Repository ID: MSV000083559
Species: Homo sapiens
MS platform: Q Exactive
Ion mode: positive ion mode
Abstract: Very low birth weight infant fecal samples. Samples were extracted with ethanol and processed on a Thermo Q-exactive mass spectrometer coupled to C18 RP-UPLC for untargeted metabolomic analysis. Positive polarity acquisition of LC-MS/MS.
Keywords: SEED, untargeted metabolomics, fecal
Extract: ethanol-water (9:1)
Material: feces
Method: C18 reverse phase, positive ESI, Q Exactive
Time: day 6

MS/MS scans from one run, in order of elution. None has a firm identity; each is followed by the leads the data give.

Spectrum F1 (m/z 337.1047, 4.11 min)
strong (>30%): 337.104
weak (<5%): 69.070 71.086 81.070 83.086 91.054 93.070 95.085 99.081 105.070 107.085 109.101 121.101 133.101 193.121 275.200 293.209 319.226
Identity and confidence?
C18H18NaO5+; most likely C18H18O5 as [M+Na]+. No structure assigned.
Annotated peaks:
69.070 = C5H9+
71.086 = C5H11+
81.070 = C6H9+
83.086 = C6H11+
91.054 = C7H7+
93.070 = C7H9+
95.085 = C7H11+
99.081 = C6H11O+
105.070 = C8H9+
107.085 = C8H11+
109.101 = C8H13+
121.101 = C9H13+
133.101 = C10H13+
337.104 = precursor

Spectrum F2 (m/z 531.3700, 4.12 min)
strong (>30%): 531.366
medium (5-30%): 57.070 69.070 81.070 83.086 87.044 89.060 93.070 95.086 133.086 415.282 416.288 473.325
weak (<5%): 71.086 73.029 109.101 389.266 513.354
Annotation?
Best ion formula, uncertain: C32H51O6+.
Annotated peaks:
57.070 = C4H9+
69.070 = C5H9+
71.086 = C5H11+
73.029 = C3H5O2+
81.070 = C6H9+
83.086 = C6H11+
87.044 = C4H7O2+
93.070 = C7H9+
95.086 = C7H11+
109.101 = C8H13+
415.282 = C26H39O4+
473.325 = C29H45O5+
531.366 = precursor

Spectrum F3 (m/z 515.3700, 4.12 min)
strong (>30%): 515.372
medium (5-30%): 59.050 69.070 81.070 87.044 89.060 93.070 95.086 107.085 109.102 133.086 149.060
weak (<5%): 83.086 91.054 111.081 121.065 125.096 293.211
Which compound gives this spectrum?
Best ion formula, uncertain: C30H52NaO5+. This spectrum alone may not be enough to confirm it.
Annotated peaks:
59.050 = C3H7O+
69.070 = C5H9+
81.070 = C6H9+
83.086 = C6H11+
87.044 = C4H7O2+
91.054 = C7H7+
93.070 = C7H9+
95.086 = C7H11+
107.085 = C8H11+
109.102 = C8H13+
111.081 = C7H11O+
121.065 = C8H9O+
125.096 = C8H13O+
149.060 = C9H9O2+
515.372 = precursor

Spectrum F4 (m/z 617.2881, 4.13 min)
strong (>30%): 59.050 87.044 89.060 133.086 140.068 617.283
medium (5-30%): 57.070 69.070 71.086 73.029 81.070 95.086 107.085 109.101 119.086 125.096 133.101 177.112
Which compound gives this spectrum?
Best ion formula, uncertain: C38H42NaO6+. This ion alone may not settle the call.
Annotated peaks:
57.070 = C4H9+
59.050 = C3H7O+
69.070 = C5H9+
71.086 = C5H11+
73.029 = C3H5O2+
81.070 = C6H9+
87.044 = C4H7O2+
95.086 = C7H11+
107.085 = C8H11+
109.101 = C8H13+
119.086 = C9H11+
125.096 = C8H13O+
133.101 = C10H13+
617.283 = precursor

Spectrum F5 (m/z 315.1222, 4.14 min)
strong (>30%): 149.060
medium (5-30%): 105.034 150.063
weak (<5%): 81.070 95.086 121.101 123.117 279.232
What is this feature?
[M+H]+ of C18H18O5, probably Diethylene glycol dibenzoate, O=C(OCCOCCOC(=O)c1ccccc1)c1ccccc1.
Annotated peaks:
105.034 = C7H5O+ benzoyl
149.060 = C9H9O2+
Ranked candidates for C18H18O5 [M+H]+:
Diethylene glycol dibenzoate, O=C(OCCOCCOC(=O)c1ccccc1)c1ccccc1 83%
not listed 17%

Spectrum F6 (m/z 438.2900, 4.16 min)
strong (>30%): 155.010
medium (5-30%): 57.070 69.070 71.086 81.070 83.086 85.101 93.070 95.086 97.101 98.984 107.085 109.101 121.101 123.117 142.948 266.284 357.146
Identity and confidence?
Best ion formula, uncertain: C25H41O6+. What was isolated is the M+1 isotope of that ion.

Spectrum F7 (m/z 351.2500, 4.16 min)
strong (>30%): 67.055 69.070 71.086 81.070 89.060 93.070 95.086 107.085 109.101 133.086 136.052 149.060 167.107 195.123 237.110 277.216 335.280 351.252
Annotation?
C21H35O4+; most likely C21H34O4 as [M+H]+. No structure assigned. This scan alone may not settle the call.
Annotated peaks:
67.055 = C5H7+
69.070 = C5H9+
71.086 = C5H11+
81.070 = C6H9+
93.070 = C7H9+
95.086 = C7H11+
107.085 = C8H11+
109.101 = C8H13+
136.052 = C8H8O2+•
149.060 = C9H9O2+
167.107 = C10H15O2+
277.216 = C18H29O2+
351.252 = precursor

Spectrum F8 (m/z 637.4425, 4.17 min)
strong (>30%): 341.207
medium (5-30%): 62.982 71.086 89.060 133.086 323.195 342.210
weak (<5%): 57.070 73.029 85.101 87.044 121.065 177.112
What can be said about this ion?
Small ions: 89.060 C4H9O2+, 71.086 C5H11+. Possible markers: 89.060 (polyethylene glycol unit). Formula candidates: C35H61N2O8+ (score 0.14, explains 90%). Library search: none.

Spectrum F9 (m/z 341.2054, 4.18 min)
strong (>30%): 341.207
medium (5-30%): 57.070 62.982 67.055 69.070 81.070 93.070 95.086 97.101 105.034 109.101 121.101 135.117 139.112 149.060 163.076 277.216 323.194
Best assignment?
Neutral losses: H2O to 323.194. Formula candidates: C17H29N2O5+ (score 0.55, explains 81%). Top candidate: [M+H]+ of C17H28N2O5. If C17H29N2O5+: assigned ions: 163.076 C10H11O2+, 149.060 C9H9O2+, 139.112 C9H15O+, 135.117 C10H15+, 121.101 C9H13+, 109.101 C8H13+, 105.034 C7H5O+, 97.101 C7H13+, 95.086 C7H11+, 93.070 C7H9+, 81.070 C6H9+, 69.070 C5H9+, 67.055 C5H7+, 57.070 C4H9+. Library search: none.

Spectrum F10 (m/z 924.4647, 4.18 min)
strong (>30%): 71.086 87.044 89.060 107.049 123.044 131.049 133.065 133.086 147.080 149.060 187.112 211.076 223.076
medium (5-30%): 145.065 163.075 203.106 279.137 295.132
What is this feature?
Small ions: 89.060 C4H9O2+, 87.044 C4H7O2+, 71.086 C5H11+. Possible markers: 89.060 (polyethylene glycol unit). No confident formula. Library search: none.

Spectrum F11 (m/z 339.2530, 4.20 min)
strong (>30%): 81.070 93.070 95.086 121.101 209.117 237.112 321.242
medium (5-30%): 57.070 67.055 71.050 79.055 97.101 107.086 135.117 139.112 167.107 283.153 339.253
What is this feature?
C20H35O4+; most likely C20H34O4 as [M+H]+. No structure assigned.
Annotated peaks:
57.070 = C4H9+
67.055 = C5H7+
71.050 = C4H7O+
79.055 = C6H7+
81.070 = C6H9+
93.070 = C7H9+
95.086 = C7H11+
97.101 = C7H13+
107.086 = C8H11+
121.101 = C9H13+
135.117 = C10H15+
139.112 = C9H15O+
167.107 = C10H15O2+
209.117 = C12H17O3+
321.242 = C20H33O3+
339.253 = precursor

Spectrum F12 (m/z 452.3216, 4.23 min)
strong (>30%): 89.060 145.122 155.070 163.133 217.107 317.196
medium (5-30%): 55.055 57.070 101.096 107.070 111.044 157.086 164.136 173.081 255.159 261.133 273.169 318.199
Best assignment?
[M+NH4]+ of C22H42O8, probably Bis[2-(2-butoxyethoxy)ethyl] hexandioate, CCCCOCCOCCOC(=O)CCCCC(=O)OCCOCCOCCCC.
Annotated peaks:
55.055 = C4H7+
57.070 = C4H9+
89.060 = C4H9O2+
101.096 = C6H13O+
107.070 = C4H11O3+
111.044 = C6H7O2+
145.122 = C8H17O2+
155.070 = C8H11O3+
157.086 = C8H13O3+
163.133 = C8H19O3+
173.081 = C8H13O4+
217.107 = C10H17O5+
Ranked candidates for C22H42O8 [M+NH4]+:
Bis[2-(2-butoxyethoxy)ethyl] hexandioate, CCCCOCCOCCOC(=O)CCCCC(=O)OCCOCCOCCCC 71%
bis[2-(2-butoxyethoxy)ethyl] 2-propylpropanedioate, CCCCOCCOCCOC(=O)C(CCC)C(=O)OCCOCCOCCCC 3%
not listed 26%

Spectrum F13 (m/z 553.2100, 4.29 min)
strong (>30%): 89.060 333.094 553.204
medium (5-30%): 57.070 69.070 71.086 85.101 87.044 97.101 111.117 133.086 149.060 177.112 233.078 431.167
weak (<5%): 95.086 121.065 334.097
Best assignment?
Small ions: 111.117 C8H15+, 97.101 C7H13+, 95.086 C7H11+, 89.060 C4H9O2+, 87.044 C4H7O2+, 85.101 C6H13+, 71.086 C5H11+, 69.070 C5H9+, 57.070 C4H9+. Possible markers: 89.060 (polyethylene glycol unit). No confident formula. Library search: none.

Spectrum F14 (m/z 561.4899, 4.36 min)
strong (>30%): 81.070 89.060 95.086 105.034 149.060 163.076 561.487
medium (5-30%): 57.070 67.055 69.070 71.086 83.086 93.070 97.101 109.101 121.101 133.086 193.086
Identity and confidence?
Best ion formula, uncertain: C36H65O4+.
Annotated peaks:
57.070 = C4H9+
67.055 = C5H7+
69.070 = C5H9+
71.086 = C5H11+
81.070 = C6H9+
83.086 = C6H11+
93.070 = C7H9+
95.086 = C7H11+
97.101 = C7H13+
105.034 = C7H5O+
109.101 = C8H13+
121.101 = C9H13+
149.060 = C9H9O2+
163.076 = C10H11O2+
193.086 = C11H13O3+
561.487 = precursor

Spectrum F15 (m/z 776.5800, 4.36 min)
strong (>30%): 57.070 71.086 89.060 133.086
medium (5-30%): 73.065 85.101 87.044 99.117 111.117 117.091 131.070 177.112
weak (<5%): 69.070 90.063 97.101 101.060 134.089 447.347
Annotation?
C38H82NO14+; most likely C38H78O14 as [M+NH4]+. No structure assigned.
Annotated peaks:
57.070 = C4H9+
69.070 = C5H9+
71.086 = C5H11+
73.065 = C4H9O+
85.101 = C6H13+
87.044 = C4H7O2+
89.060 = C4H9O2+
97.101 = C7H13+
99.117 = C7H15+
101.060 = C5H9O2+
111.117 = C8H15+
117.091 = C6H13O2+
131.070 = C6H11O3+
133.086 = C6H13O3+
177.112 = C8H17O4+
Ranked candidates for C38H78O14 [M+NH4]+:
CCCCCCCCCCCCOCCOCCOCCOCCOCCOCCOCCOCCOCCOCCOCCOCCOCCO 30%
not listed 70%
